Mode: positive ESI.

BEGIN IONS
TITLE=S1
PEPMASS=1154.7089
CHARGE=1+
560.3541 15
561.3575 2
596.3909 3
614.4010 5
632.4117 28
633.4143 4
642.3956 3 C32H56N3O10+
660.4066 42 C32H58N3O11+
661.4099 5
1110.7374 3
1118.6887 6 C63H96N3O14+
1136.6990 52 C63H98N3O15+
1137.7024 15
1154.7097 100 precursor
END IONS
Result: Ion formula probably C63H100N3O16+. It comes off at 5.8 min.

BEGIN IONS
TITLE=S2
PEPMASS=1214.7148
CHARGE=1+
372.3373 34 C24H42N3+
1030.6942 13 C57H96N3O13+
1048.7041 18 C57H98N3O14+
1066.7144 18 C57H100N3O15+
1108.7245 41 C59H102N3O16+
1110.7034 13 C58H100N3O17+
1126.7355 68 C59H104N3O17+
1127.7382 16
1152.7144 44 C60H102N3O18+
1153.7178 13
1170.7249 96 C60H104N3O19+
1171.7283 26
1196.7043 33 C61H102N3O20+
1214.7146 100 precursor
END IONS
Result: [M+H]+ of C61H103N3O21; a weak lead is Malonylniphimycin, CNC(=N)NCCCC=CCCCC(C)CC(C)C1OC(=O)C(C)C(O)C=CC(C)C(O)CC(O)C(C)C(O)CCC(C)C(O)CC2(O)OC(CC(OC(=O)CC(=O)O)CC(O)CC(O)CC(O)C=CC=CC1C)CC(OC(=O)CC(=O)O)C2O or something close to it. Class: Carboxylic acids and derivatives. It comes off at 5.8 min.
Ranked candidates for C61H103N3O21 [M+H]+: Malonylniphimycin, CNC(=N)NCCCC=CCCCC(C)CC(C)C1OC(=O)C(C)C(O)C=CC(C)C(O)CC(O)C(C)C(O)CCC(C)C(O)CC2(O)OC(CC(OC(=O)CC(=O)O)CC(O)CC(O)CC(O)C=CC=CC1C)CC(OC(=O)CC(=O)O)C2O: 0.18; none of these: 0.82

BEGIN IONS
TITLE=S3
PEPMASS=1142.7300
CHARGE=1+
386.3530 10 C25H44N3+
460.3895 4 C28H50N3O2+
760.5829 4 C44H78N3O7+
1020.7086 4 C56H98N3O13+
1038.7201 14 C56H100N3O14+
1062.7194 14 C58H100N3O14+
1080.7303 36 C58H102N3O15+
1081.7334 8
1098.7408 100 C58H104N3O16+
1099.7441 26
1106.7090 10 C59H100N3O16+
1124.7201 25 C59H102N3O17+
1125.7236 7
1142.7305 98 precursor
END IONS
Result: [M+H]+ of C59H103N3O18; a weak lead is Niphimycin, CNC(=N)NCCCC=CCCCC(C)CC(C)C1OC(=O)C(C)C(O)C=CC(C)C(O)CC(O)C(C)C(O)CCC(C)C(O)CC2(O)OC(CC(OC(=O)CC(=O)O)CC(O)CC(O)C(C)C(O)C=CC=CC1C)CC(O)C2O or something close to it. Class: Macrolides and analogues. It comes off at 5.8 min.
Ranked candidates for C59H103N3O18 [M+H]+: Niphimycin, CNC(=N)NCCCC=CCCCC(C)CC(C)C1OC(=O)C(C)C(O)C=CC(C)C(O)CC(O)C(C)C(O)CCC(C)C(O)CC2(O)OC(CC(OC(=O)CC(=O)O)CC(O)CC(O)C(C)C(O)C=CC=CC1C)CC(O)C2O: 0.25; Scopafungin, CC(CCCC=CCCCN(C)C(=N)N)CC(C)C1OC(=O)C(C)C(O)C=CC(C)C(O)C(C)C(O)C(C)C(O)CCCC(O)CC2(O)OC(CC(OC(=O)CC(=O)O)CC(O)CC(O)C(C)C(O)C=CC=CC1C)CC(O)C2O: 0.21; niphimycin C, CN=C(N)NCCCC=CCCCC(C)CC(C)C1OC(=O)C(C)C(O)C=CC(C)C(O)CC(O)C(C)C(O)CCC(C)C(O)CC2(O)OC(CC(O)CC(OC(=O)CC(=O)O)CC(O)C(C)C(O)C=CC=CC1C)CC(O)C2O: 0.11; none of these: 0.43

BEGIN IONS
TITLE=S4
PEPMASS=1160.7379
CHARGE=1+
1056.7301 7 C56H102N3O15+
1062.7198 4 C58H100N3O14+
1080.7302 17 C58H102N3O15+
1081.7325 5
1098.7407 42 C58H104N3O16+
1099.7443 11
1115.7380 3
1116.7515 81 C58H106N3O17+
1117.7546 23
1124.7197 17 C59H102N3O17+
1125.7230 5
1142.7303 43 C59H104N3O18+
1143.7339 12
1160.7410 100 precursor
END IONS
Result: Ion formula probably C59H106N3O19+. Another ion of the same compound would help confirm this. It comes off at 5.8 min.

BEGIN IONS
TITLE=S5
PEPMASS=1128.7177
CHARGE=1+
372.3373 8 C24H42N3+
1024.7076 13 C55H98N3O14+
1048.7067 12 C57H98N3O14+
1065.7380 10
1066.7166 34 C57H100N3O15+
1067.7184 10
1083.7490 33
1084.7295 88 C57H102N3O16+
1085.7302 25
1092.6962 11 C58H98N3O16+
1109.7281 7
1110.7074 25 C58H100N3O17+
1111.7097 7
1128.7184 100 precursor
END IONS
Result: Ion C58H102N3O18+, likely [M+H]+ of C58H101N3O18; structure open. It comes off at 5.8 min.

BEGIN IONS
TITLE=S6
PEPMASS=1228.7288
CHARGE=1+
386.3529 34 C25H44N3+
1044.7087 17 C58H98N3O13+
1062.7196 22 C58H100N3O14+
1080.7300 18 C58H102N3O15+
1104.7289 15 C60H102N3O15+
1122.7402 41 C60H104N3O16+
1124.7192 15 C59H102N3O17+
1140.7505 75 C60H106N3O17+
1141.7544 23
1166.7299 44 C61H104N3O18+
1184.7405 100 C61H106N3O19+
1185.7439 33
1210.7197 31 C62H104N3O20+
1228.7301 99 precursor
END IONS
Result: [M+H]+ of C62H105N3O21; a weak lead is Niphimycin E, CNC(=N)NCCCC=CCCCC(C)CC(C)C1OC(=O)C(C)C(O)C=CC(C)C(O)CC(O)C(C)C(O)CCC(C)C(OC(=O)CC(=O)O)CC2(O)OC(CC(OC(=O)CC(=O)O)CC(O)CC(O)C(C)C(O)C=CC=CC1C)CC(O)C2O or something close to it. Class: Carboxylic acids and derivatives. It comes off at 5.8 min.
Ranked candidates for C62H105N3O21 [M+H]+: 19-O-malonylniphimycin, CNC(=N)NCCCC=CCCCC(C)CC(C)C1OC(=O)C(C)C(O)C=CC(C)C(O)CC(O)C(C)C(O)CCC(C)C(O)CC2(O)OC(CC(OC(=O)CC(=O)O)CC(O)CC(O)C(C)C(O)C=CC=CC1C)CC(OC(=O)CC(=O)O)C2O: 0.16; Niphimycin D, CN=C(N)NCCCC=CCCCC(C)CC(C)C1OC(=O)C(C)C(O)C=CC(C)C(O)CC(O)C(C)C(O)CCC(C)C(O)CC2(O)OC(CC(O)CC(OC(=O)CC(=O)O)CC(O)C(C)C(O)C=CC=CC1C)CC(OC(=O)CC(=O)O)C2O: 0.09; Niphimycin E, CNC(=N)NCCCC=CCCCC(C)CC(C)C1OC(=O)C(C)C(O)C=CC(C)C(O)CC(O)C(C)C(O)CCC(C)C(OC(=O)CC(=O)O)CC2(O)OC(CC(OC(=O)CC(=O)O)CC(O)CC(O)C(C)C(O)C=CC=CC1C)CC(O)C2O: 0.04; CNC(=N)NCCCC=CCCCC(C)CC(C)C1OC(=O)C(C)C(O)C=CC(C)C(O)CC(O)C(C)C(O)CCC(C)C(O)CC2(O)OC(CC(OC(=O)CC(=O)O)CC(O)CC(O)C(C)C(O)C=CC=CC1C)CC(O)C2OC(=O)CC(=O)O: 0.03; none of these: 0.68

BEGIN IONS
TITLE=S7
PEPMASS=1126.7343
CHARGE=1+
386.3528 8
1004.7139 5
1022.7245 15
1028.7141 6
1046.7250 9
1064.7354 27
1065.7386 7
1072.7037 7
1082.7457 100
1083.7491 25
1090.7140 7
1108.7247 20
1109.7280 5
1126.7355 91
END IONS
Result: Mass differences fit H2O to 1108.7247, CO2 to 1082.7457. No confident formula. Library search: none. It comes off at 5.8 min.

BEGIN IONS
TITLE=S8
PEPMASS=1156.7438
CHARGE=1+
386.3530 17 C25H44N3+
760.5830 12 C44H78N3O7+
1044.7089 22 C58H98N3O13+
1062.7194 67 C58H100N3O14+
1063.7228 18
1080.7300 100 C58H102N3O15+
1081.7332 27
1088.6981 22 C59H98N3O15+
1106.7089 71 C59H100N3O16+
1107.7122 20
1112.7543 32 C59H106N3O16+
1124.7192 76 C59H102N3O17+
1125.7228 22
1156.7302 36
END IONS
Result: Ion formula probably C60H106N3O18+. It comes off at 5.9 min.

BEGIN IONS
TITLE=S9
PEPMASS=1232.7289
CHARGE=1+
1108.7245 26 C59H102N3O16+
1118.6877 14
1126.7361 51 C59H104N3O17+
1127.7379 17
1134.6873 22 C56H100N3O20+
1144.7479 32 C59H106N3O18+
1152.7137 25 C60H102N3O18+
1170.7255 55 C60H104N3O19+
1171.7297 18
1187.7483 16
1188.7366 65 C60H106N3O20+
1189.7401 17
1214.7166 27 C61H104N3O21+
1232.7264 100 precursor
END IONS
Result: Ion formula probably C61H106N3O22+. Another ion of the same compound would help confirm this. It comes off at 5.9 min.

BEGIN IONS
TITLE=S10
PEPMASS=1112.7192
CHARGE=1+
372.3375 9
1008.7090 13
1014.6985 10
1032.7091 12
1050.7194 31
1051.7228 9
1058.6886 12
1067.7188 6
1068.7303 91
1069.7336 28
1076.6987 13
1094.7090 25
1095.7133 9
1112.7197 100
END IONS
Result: Mass differences fit H2O to 1094.7090, 2 H2O to 1076.6987, CO2 to 1068.7303, 3 H2O to 1058.6886. No confident formula. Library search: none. It comes off at 5.9 min.

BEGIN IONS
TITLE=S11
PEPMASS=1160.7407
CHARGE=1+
1056.7308 5 C56H102N3O15+
1080.7303 16 C58H102N3O15+
1083.7407 7
1097.7292 6
1098.7401 40 C58H104N3O16+
1099.7438 8
1115.7416 13 C58H105N3O17+•
1116.7510 75 C58H106N3O17+
1117.7545 17
1124.7185 17 C59H102N3O17+
1141.7166 6
1142.7301 39 C59H104N3O18+
1143.7344 9
1160.7405 100 precursor
END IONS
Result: Ion formula probably C59H106N3O19+. Another ion of the same compound would help confirm this. It comes off at 5.9 min.

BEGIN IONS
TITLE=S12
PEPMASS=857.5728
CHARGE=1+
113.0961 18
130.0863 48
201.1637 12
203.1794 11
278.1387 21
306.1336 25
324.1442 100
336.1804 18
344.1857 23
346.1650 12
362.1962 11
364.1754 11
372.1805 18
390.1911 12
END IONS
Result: By mass alone: 130.0863 C6H12NO2+, 113.0961 C7H13O+. No confident formula. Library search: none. It comes off at 5.9 min.

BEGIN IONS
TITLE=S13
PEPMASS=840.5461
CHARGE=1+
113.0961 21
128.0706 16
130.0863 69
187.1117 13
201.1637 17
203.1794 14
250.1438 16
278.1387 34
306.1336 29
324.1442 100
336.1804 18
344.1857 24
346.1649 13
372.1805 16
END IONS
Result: By mass alone: 130.0863 C6H12NO2+, 128.0706 C6H10NO2+, 113.0961 C7H13O+. No confident formula. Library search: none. It comes off at 5.9 min.

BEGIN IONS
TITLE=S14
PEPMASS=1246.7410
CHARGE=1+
1062.7192 13 C58H100N3O14+
1080.7301 15 C58H102N3O15+
1122.7407 26 C60H104N3O16+
1140.7511 67 C60H106N3O17+
1141.7549 15
1158.7618 57 C60H108N3O18+
1159.7657 12
1166.7307 20 C61H104N3O18+
1184.7408 61 C61H106N3O19+
1185.7443 15
1202.7517 96 C61H108N3O20+
1203.7551 21
1228.7308 33 C62H106N3O21+
1246.7413 100 precursor
END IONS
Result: Ion formula probably C62H108N3O22+. Another ion of the same compound would help confirm this. It comes off at 5.9 min.

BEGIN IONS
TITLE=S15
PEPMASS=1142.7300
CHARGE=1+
386.3530 9 C25H44N3+
1020.7092 4 C56H98N3O13+
1038.7198 13 C56H100N3O14+
1039.7231 4
1062.7191 9 C58H100N3O14+
1080.7302 34 C58H102N3O15+
1081.7332 10
1097.7295 6
1098.7408 98 C58H104N3O16+
1099.7440 27
1106.7091 8 C59H100N3O16+
1124.7198 24 C59H102N3O17+
1125.7229 6
1142.7305 100 precursor
END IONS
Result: [M+H]+ of C59H103N3O18; a weak lead is Niphimycin, CNC(=N)NCCCC=CCCCC(C)CC(C)C1OC(=O)C(C)C(O)C=CC(C)C(O)CC(O)C(C)C(O)CCC(C)C(O)CC2(O)OC(CC(OC(=O)CC(=O)O)CC(O)CC(O)C(C)C(O)C=CC=CC1C)CC(O)C2O or something close to it. Class: Macrolides and analogues. It comes off at 5.9 min.
Ranked candidates for C59H103N3O18 [M+H]+: Niphimycin, CNC(=N)NCCCC=CCCCC(C)CC(C)C1OC(=O)C(C)C(O)C=CC(C)C(O)CC(O)C(C)C(O)CCC(C)C(O)CC2(O)OC(CC(OC(=O)CC(=O)O)CC(O)CC(O)C(C)C(O)C=CC=CC1C)CC(O)C2O: 0.25; Scopafungin, CC(CCCC=CCCCN(C)C(=N)N)CC(C)C1OC(=O)C(C)C(O)C=CC(C)C(O)C(C)C(O)C(C)C(O)CCCC(O)CC2(O)OC(CC(OC(=O)CC(=O)O)CC(O)CC(O)C(C)C(O)C=CC=CC1C)CC(O)C2O: 0.21; niphimycin C, CN=C(N)NCCCC=CCCCC(C)CC(C)C1OC(=O)C(C)C(O)C=CC(C)C(O)CC(O)C(C)C(O)CCC(C)C(O)CC2(O)OC(CC(O)CC(OC(=O)CC(=O)O)CC(O)C(C)C(O)C=CC=CC1C)CC(O)C2O: 0.11; none of these: 0.43

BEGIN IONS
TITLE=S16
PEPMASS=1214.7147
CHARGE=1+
372.3374 26 C24H42N3+
1030.6935 17 C57H96N3O13+
1048.7046 23 C57H98N3O14+
1090.7140 21 C59H100N3O15+
1092.6938 17 C58H98N3O16+
1108.7250 51 C59H102N3O16+
1126.7354 53 C59H104N3O17+
1134.7043 17 C60H100N3O17+
1152.7151 52 C60H102N3O18+
1153.7180 16
1170.7255 87 C60H104N3O19+
1171.7285 25
1196.7047 35 C61H102N3O20+
1214.7151 100 precursor
END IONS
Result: [M+H]+ of C61H103N3O21; a weak lead is Malonylniphimycin, CNC(=N)NCCCC=CCCCC(C)CC(C)C1OC(=O)C(C)C(O)C=CC(C)C(O)CC(O)C(C)C(O)CCC(C)C(O)CC2(O)OC(CC(OC(=O)CC(=O)O)CC(O)CC(O)CC(O)C=CC=CC1C)CC(OC(=O)CC(=O)O)C2O or something close to it. Class: Carboxylic acids and derivatives. It comes off at 5.9 min.
Ranked candidates for C61H103N3O21 [M+H]+: Malonylniphimycin, CNC(=N)NCCCC=CCCCC(C)CC(C)C1OC(=O)C(C)C(O)C=CC(C)C(O)CC(O)C(C)C(O)CCC(C)C(O)CC2(O)OC(CC(OC(=O)CC(=O)O)CC(O)CC(O)CC(O)C=CC=CC1C)CC(OC(=O)CC(=O)O)C2O: 0.18; none of these: 0.82

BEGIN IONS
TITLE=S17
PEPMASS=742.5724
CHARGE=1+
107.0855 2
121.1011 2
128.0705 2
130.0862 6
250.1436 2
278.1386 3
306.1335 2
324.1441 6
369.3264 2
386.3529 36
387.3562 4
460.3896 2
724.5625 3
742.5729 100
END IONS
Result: By mass alone: 130.0862 C6H12NO2+, 121.1011 C9H13+. Ranked ion formulas (unconfirmed): C44H76N3O6+, score 0.45. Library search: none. It comes off at 5.9 min.

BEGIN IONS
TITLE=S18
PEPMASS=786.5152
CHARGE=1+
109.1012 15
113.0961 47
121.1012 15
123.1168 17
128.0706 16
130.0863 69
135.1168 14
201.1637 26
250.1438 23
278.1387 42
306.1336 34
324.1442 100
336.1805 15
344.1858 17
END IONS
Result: By mass alone: 135.1168 C10H15+, 130.0863 C6H12NO2+, 128.0706 C6H10NO2+, 123.1168 C9H15+, 121.1012 C9H13+, 113.0961 C7H13O+, 109.1012 C8H13+. No confident formula. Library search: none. It comes off at 5.9 min.

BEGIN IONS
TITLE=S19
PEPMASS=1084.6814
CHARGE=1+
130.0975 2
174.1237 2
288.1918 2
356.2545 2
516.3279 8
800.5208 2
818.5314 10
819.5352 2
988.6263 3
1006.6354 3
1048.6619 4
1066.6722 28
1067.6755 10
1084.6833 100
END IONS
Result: Mass differences fit H2O to 1066.6722, 2 H2O to 1048.6619, C6H6 to 1006.6354. By mass alone: 174.1237 C7H16N3O2+, 130.0975 C5H12N3O+. No confident formula. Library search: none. It comes off at 5.9 min.

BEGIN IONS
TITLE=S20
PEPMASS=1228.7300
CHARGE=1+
386.3530 37 C25H44N3+
1062.7196 18 C58H100N3O14+
1080.7300 22 C58H102N3O15+
1104.7300 31 C60H102N3O15+
1122.7408 73 C60H104N3O16+
1123.7435 19
1140.7510 71 C60H106N3O17+
1141.7546 20
1148.7195 23 C61H102N3O17+
1166.7302 58 C61H104N3O18+
1184.7408 97 C61H106N3O19+
1185.7446 27
1210.7202 27 C62H104N3O20+
1228.7305 100 precursor
END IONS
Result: [M+H]+ of C62H105N3O21; a weak lead is Niphimycin E, CNC(=N)NCCCC=CCCCC(C)CC(C)C1OC(=O)C(C)C(O)C=CC(C)C(O)CC(O)C(C)C(O)CCC(C)C(OC(=O)CC(=O)O)CC2(O)OC(CC(OC(=O)CC(=O)O)CC(O)CC(O)C(C)C(O)C=CC=CC1C)CC(O)C2O or something close to it. Class: Carboxylic acids and derivatives. It comes off at 5.9 min.
Ranked candidates for C62H105N3O21 [M+H]+: 19-O-malonylniphimycin, CNC(=N)NCCCC=CCCCC(C)CC(C)C1OC(=O)C(C)C(O)C=CC(C)C(O)CC(O)C(C)C(O)CCC(C)C(O)CC2(O)OC(CC(OC(=O)CC(=O)O)CC(O)CC(O)C(C)C(O)C=CC=CC1C)CC(OC(=O)CC(=O)O)C2O: 0.16; Niphimycin D, CN=C(N)NCCCC=CCCCC(C)CC(C)C1OC(=O)C(C)C(O)C=CC(C)C(O)CC(O)C(C)C(O)CCC(C)C(O)CC2(O)OC(CC(O)CC(OC(=O)CC(=O)O)CC(O)C(C)C(O)C=CC=CC1C)CC(OC(=O)CC(=O)O)C2O: 0.09; Niphimycin E, CNC(=N)NCCCC=CCCCC(C)CC(C)C1OC(=O)C(C)C(O)C=CC(C)C(O)CC(O)C(C)C(O)CCC(C)C(OC(=O)CC(=O)O)CC2(O)OC(CC(OC(=O)CC(=O)O)CC(O)CC(O)C(C)C(O)C=CC=CC1C)CC(O)C2O: 0.04; CNC(=N)NCCCC=CCCCC(C)CC(C)C1OC(=O)C(C)C(O)C=CC(C)C(O)CC(O)C(C)C(O)CCC(C)C(O)CC2(O)OC(CC(OC(=O)CC(=O)O)CC(O)CC(O)C(C)C(O)C=CC=CC1C)CC(O)C2OC(=O)CC(=O)O: 0.03; none of these: 0.68

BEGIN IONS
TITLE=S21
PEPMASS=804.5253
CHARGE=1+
113.0961 45 C7H13O+
121.1012 12 C9H13+
123.1168 14 C9H15+
128.0706 16 C6H10NO2+
130.0863 61 C6H12NO2+
135.1168 12 C10H15+
201.1638 20 C15H21+
250.1438 19 C14H20NO3+
278.1387 34 C15H20NO4+
306.1337 30 C16H20NO5+
324.1443 100 C16H22NO6+
336.1805 15 C18H26NO5+
344.1858 17 C20H26NO4+
346.1650 14 C19H24NO5+
END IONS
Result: Ion formula probably C45H74NO11+. It comes off at 6.0 min.

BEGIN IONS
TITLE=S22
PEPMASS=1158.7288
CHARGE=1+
1054.7209 8 C61H100NO13+
1078.7163 20
1081.7336 8
1095.7493 11
1096.7274 44 C63H102NO14+
1097.7283 11
1113.7596 26
1114.7390 81 C63H104NO15+
1115.7397 20
1122.7061 16 C64H100NO15+
1139.7360 7
1140.7162 40 C64H102NO16+
1141.7189 10
1158.7285 100 precursor
END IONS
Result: Ion formula probably C64H104NO17+. Another ion of the same compound would help confirm this. It comes off at 6.0 min.

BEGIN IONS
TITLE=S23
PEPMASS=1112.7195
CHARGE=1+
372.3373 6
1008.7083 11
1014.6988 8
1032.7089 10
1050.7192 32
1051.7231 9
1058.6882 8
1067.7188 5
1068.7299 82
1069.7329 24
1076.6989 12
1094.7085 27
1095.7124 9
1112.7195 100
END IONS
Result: Mass differences fit H2O to 1094.7085, 2 H2O to 1076.6989, CO2 to 1068.7299, 3 H2O to 1058.6882. No confident formula. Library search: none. It comes off at 6.0 min.

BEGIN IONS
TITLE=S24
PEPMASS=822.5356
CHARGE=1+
107.0856 21 C8H11+
113.0961 25 C7H13O+
121.1012 16 C9H13+
123.1169 15 C9H15+
128.0706 20 C6H10NO2+
130.0863 70 C6H12NO2+
201.1638 20 C15H21+
250.1439 20 C14H20NO3+
278.1388 38 C15H20NO4+
306.1337 32 C16H20NO5+
324.1443 100 C16H22NO6+
336.1806 21 C18H26NO5+
344.1859 25 C20H26NO4+
372.1808 17 C21H26NO5+
END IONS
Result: Ion formula probably C45H76NO12+. It comes off at 6.0 min.
Ranked candidates for C45H75NO12 [M+H]+: Meridamycin, CCC1=CCC(C(C)=CC(C)C(C)O)OC(=O)C2CCCCN2C(=O)C(=O)C2(O)OC(CCC2C)CC(O)C(C)C(O)CC(O)CC(O)C(C)=CC(C)CC(C)C1O: 0.16; none of these: 0.84

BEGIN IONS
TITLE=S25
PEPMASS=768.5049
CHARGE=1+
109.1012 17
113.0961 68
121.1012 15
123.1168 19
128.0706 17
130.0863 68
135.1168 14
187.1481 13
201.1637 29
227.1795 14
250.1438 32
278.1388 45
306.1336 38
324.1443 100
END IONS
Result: By mass alone: 135.1168 C10H15+, 130.0863 C6H12NO2+, 128.0706 C6H10NO2+, 123.1168 C9H15+, 121.1012 C9H13+, 113.0961 C7H13O+, 109.1012 C8H13+. No confident formula. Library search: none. It comes off at 6.0 min.

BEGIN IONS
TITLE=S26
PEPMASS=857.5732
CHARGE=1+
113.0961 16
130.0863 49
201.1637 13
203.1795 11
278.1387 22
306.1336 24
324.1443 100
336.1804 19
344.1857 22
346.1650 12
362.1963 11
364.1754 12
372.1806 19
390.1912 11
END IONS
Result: By mass alone: 130.0863 C6H12NO2+, 113.0961 C7H13O+. No confident formula. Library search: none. It comes off at 6.0 min.

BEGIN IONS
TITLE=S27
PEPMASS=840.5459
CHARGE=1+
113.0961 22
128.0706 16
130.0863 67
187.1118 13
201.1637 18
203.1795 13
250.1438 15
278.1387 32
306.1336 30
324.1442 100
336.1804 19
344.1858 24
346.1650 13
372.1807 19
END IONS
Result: By mass alone: 130.0863 C6H12NO2+, 128.0706 C6H10NO2+, 113.0961 C7H13O+. No confident formula. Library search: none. It comes off at 6.0 min.

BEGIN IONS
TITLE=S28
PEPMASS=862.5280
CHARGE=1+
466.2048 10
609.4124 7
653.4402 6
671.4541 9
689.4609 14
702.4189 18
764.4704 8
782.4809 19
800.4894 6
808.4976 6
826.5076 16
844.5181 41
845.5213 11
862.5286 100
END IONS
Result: Mass differences fit H2O to 844.5181, 2 H2O to 826.5076, 3 H2O to 808.4976. No confident formula. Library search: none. It comes off at 6.0 min.

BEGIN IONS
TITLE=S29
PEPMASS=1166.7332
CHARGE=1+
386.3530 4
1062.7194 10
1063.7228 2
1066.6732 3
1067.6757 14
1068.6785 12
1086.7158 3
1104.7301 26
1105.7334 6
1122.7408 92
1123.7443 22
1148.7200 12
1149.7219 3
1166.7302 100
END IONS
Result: Mass differences fit H2O to 1148.7200, CO2 to 1122.7408. No confident formula. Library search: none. It comes off at 6.0 min.

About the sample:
Source: Streptomyces sp.
Instrument: Q Exactive
Preparation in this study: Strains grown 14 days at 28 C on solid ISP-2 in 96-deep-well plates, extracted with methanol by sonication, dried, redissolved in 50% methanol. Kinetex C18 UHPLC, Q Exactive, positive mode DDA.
Sample: extract: methanol; material: culture extract; method: C18 reversed phase, positive mode DDA, Q Exactive; medium: ISP-2 agar; time: 14 days
Study: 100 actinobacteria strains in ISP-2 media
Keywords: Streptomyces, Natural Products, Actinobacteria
